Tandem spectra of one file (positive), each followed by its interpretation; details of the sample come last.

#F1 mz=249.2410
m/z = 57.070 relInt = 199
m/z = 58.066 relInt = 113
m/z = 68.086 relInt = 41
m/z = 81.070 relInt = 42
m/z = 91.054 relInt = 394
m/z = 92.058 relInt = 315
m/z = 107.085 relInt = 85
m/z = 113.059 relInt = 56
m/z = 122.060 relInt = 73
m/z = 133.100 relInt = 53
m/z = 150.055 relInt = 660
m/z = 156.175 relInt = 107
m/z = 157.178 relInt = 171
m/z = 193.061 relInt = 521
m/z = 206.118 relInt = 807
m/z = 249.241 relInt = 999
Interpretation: The ion is C17H30N+. The selected precursor is its M+1 isotope peak. RT 290 s.

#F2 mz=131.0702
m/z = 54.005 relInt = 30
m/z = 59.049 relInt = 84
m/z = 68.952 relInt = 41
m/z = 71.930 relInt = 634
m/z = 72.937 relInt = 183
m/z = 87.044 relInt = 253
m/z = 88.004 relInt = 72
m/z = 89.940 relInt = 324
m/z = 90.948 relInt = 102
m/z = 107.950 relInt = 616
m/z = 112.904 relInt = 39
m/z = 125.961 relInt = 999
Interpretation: Likely inorganic or metal-containing ion. RT 62 s.

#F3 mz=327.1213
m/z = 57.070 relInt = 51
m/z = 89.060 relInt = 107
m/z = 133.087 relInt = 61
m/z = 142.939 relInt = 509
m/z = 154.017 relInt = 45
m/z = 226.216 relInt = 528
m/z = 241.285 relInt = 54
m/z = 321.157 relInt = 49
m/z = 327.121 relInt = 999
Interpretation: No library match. No confident formula. By mass alone: 133.087 C6H13O3+, 89.060 C4H9O2+, 57.070 C4H9+. Possible markers: 89.060 (polyethylene glycol unit). RT 290 s.

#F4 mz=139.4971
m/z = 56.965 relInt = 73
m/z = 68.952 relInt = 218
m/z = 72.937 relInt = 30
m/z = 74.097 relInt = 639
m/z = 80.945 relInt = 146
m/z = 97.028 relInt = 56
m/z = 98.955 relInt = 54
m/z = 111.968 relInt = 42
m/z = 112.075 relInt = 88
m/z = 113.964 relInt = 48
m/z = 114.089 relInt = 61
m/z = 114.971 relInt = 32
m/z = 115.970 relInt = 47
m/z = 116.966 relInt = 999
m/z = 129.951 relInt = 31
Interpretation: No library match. No confident formula. RT 37 s.

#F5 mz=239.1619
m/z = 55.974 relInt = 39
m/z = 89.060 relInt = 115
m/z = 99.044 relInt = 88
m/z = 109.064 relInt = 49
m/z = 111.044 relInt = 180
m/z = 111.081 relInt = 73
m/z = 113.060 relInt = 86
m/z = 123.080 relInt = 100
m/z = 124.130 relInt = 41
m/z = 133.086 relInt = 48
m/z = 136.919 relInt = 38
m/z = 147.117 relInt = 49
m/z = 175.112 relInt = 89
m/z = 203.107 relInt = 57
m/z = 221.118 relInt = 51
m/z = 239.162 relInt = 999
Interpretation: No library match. Candidate ion formulas, none certain: C12H24NaO3+ (66% of fragment height). By mass alone: 133.086 C6H13O3+, 89.060 C4H9O2+. Possible markers: 133.086 (polyethylene glycol unit), 89.060 (polyethylene glycol unit). RT 239 s.

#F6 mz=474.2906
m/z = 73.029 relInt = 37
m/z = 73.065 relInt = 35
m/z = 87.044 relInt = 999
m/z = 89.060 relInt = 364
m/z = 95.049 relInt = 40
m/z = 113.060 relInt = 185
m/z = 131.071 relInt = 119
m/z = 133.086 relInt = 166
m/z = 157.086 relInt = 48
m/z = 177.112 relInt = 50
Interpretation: Ion C20H44NO11+, likely [M+NH4]+ of C20H40O11; structure open. RT 163 s.
Candidates for C20H40O11 [M+NH4]+, with the chance of each: O=C(O)CCCOCCOCCOCCOCCOCCOCCOCCOCCO (in silico), p=7% | COC(=O)CCOCCOCCOCCOCCOCCOCCOCCOCCO, p=6% | something else, p=87%
Peak assignments: 177.112 C8H17O4+ | 157.086 C8H13O3+ | 133.086 C6H13O3+ | 131.071 C6H11O3+ | 113.060 C6H9O2+ | 95.049 C6H7O+ | 89.060 C4H9O2+ | 87.044 C4H7O2+

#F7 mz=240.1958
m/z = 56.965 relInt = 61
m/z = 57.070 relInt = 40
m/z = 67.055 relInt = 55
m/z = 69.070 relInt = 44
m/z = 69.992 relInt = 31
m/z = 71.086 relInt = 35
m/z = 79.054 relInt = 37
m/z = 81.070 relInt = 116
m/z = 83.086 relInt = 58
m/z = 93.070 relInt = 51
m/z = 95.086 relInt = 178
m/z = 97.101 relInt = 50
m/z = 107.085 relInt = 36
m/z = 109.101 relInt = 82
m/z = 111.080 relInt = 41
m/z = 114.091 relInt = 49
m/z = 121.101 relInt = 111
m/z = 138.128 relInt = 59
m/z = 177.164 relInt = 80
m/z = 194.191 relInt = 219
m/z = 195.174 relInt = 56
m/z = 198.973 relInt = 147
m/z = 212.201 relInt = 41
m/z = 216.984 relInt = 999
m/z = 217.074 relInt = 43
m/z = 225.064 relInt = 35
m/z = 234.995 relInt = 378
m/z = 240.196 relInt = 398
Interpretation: Best ion formula, uncertain: C14H26NO2+. Much of the strong signal is not assigned to this ion. RT 283 s.

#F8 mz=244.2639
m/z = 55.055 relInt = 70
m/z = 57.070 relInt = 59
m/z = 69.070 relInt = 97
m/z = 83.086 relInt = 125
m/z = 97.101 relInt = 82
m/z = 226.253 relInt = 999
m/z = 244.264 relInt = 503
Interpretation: Tentatively the lipid SPB 15:0;O (C15H33NO, [M+H]+). RT 280 s.
Peak assignments: 244.264 C15H34NO+ precursor | 226.253 C15H32N+ | 97.101 C7H13+ | 83.086 C6H11+ | 69.070 C5H9+ | 57.070 C4H9+ | 55.055 C4H7+

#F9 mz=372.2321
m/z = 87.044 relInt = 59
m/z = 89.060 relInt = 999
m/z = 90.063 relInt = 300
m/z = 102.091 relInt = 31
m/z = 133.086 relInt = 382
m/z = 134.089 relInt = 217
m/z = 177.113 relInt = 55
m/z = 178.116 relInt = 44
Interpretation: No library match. No confident formula. By mass alone: 133.086 C6H13O3+, 89.060 C4H9O2+, 87.044 C4H7O2+. Possible markers: 133.086 (polyethylene glycol unit), 89.060 (polyethylene glycol unit). RT 191 s.

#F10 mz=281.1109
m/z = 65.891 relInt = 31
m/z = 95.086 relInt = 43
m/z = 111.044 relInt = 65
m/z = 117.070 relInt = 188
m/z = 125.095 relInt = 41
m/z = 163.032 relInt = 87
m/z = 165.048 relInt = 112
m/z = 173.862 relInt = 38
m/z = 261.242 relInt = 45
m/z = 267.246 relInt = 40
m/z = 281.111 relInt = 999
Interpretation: Ion C17H17N2S+, likely [M+H]+ of C17H16N2S; structure open. RT 292 s.
Candidates for C17H16N2S [M+H]+, with the chance of each: Cc1nc2ccc(NC3CCc4ccccc43)cc2s1, p=7% | 7-methyl-3-(2-phenylcyclopropyl)-1H-benzimidazole-2-thione, Cc1cccc2c1[nH]c(=S)n2C1CC1c1ccccc1, p=4% | something else, p=89%
Peak assignments: 281.111 C17H17N2S+ precursor | 165.048 C8H9N2S+ | 163.032 C8H7N2S+ | 117.070 C9H9+ | 95.086 C7H11+

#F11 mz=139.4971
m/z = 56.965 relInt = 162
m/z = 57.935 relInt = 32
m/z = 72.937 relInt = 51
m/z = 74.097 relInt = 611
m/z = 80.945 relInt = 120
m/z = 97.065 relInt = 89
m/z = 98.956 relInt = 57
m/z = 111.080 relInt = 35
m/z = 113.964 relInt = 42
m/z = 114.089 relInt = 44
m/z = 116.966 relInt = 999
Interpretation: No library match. No confident formula. RT 120 s.

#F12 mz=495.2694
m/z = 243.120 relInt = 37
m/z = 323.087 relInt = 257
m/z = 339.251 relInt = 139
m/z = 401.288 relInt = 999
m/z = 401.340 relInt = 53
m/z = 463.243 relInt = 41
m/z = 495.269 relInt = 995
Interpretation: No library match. Candidate ion formulas, none certain: C21H45NaO9P+ (72% of fragment height). The first would be C21H45O9P as [M+Na]+. If C21H45NaO9P+: fragments: 463.243 C20H41NaO8P+, 401.288 C20H42NaO6+, 339.251 C18H36NaO4+, 323.087 C10H21NaO8P+. RT 330 s.

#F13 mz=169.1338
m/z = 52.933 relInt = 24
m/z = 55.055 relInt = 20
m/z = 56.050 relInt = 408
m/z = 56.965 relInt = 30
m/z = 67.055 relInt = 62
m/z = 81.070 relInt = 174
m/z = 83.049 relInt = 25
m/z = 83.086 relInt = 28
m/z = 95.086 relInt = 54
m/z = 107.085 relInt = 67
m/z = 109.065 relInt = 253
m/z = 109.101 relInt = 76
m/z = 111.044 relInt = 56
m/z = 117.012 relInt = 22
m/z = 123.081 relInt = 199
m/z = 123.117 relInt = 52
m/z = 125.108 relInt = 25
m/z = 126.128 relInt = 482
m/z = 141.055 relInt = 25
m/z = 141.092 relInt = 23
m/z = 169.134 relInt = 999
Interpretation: Ion C9H17N2O+, likely [M+H]+ of C9H16N2O; structure open. RT 247 s.
Peak assignments: 169.134 C9H17N2O+ precursor | 126.128 C8H16N+ | 125.108 C7H13N2+ | 123.081 C8H11O+ | 109.101 C8H13+ | 109.065 C7H9O+ | 107.085 C8H11+ | 95.086 C7H11+ | 83.086 C6H11+ | 83.049 C5H7O+ | 81.070 C6H9+ | 67.055 C5H7+ | 56.050 C3H6N+ | 55.055 C4H7+

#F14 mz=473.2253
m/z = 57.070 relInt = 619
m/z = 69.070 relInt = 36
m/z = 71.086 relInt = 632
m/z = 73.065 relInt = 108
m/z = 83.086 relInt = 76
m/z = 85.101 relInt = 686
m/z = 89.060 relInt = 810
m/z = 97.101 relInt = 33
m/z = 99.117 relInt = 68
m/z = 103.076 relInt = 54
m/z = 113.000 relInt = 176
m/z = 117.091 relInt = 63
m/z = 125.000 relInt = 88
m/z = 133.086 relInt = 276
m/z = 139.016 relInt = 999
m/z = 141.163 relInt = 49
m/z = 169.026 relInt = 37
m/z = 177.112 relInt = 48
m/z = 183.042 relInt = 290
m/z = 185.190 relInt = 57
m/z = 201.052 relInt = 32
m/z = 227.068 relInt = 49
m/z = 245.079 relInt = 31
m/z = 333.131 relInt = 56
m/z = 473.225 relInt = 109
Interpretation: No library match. No confident formula. By mass alone: 133.086 C6H13O3+, 117.091 C6H13O2+, 103.076 C5H11O2+, 99.117 C7H15+, 89.060 C4H9O2+, 85.101 C6H13+, 83.086 C6H11+, 73.065 C4H9O+, 71.086 C5H11+, 57.070 C4H9+. Possible markers: 133.086 (polyethylene glycol unit), 89.060 (polyethylene glycol unit). RT 328 s.

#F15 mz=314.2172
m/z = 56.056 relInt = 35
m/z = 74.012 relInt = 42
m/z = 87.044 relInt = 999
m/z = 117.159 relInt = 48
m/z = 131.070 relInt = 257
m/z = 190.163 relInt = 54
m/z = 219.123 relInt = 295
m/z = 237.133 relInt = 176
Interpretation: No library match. No confident formula. By mass alone: 87.044 C4H7O2+. RT 62 s.

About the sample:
Source given for the study: environmental samples
MS platform: Q Exactive
Study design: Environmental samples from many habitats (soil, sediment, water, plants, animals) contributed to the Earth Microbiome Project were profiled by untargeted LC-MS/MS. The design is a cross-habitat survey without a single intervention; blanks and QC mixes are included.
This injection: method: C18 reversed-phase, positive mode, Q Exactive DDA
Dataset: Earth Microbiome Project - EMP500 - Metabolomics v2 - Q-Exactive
